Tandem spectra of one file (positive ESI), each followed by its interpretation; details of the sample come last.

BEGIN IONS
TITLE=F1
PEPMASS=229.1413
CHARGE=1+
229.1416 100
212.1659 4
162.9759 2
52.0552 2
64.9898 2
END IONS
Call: Ion formula probably C10H22NaO4+. Another ion of the same compound would help confirm this. It comes off at 122 s.

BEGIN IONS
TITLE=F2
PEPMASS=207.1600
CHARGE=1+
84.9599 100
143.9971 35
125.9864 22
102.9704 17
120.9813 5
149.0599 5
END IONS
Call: Ion formula probably C10H23O4+. A better scan would help confirm this. Much of the strong signal is not assigned to this ion. It comes off at 122 s.

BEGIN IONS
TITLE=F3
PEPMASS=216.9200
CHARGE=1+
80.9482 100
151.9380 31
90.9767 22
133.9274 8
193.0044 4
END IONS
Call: Reads as inorganic or metal-containing ion. Estimated probability 0.80. It comes off at 140 s.

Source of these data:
Acquired on: Q Exactive
Sample metadata: run type: blank
Dataset: ONR Primary - Rat - fecal
Tags: ONR, Stool, metabolomics, sleep, GNPS
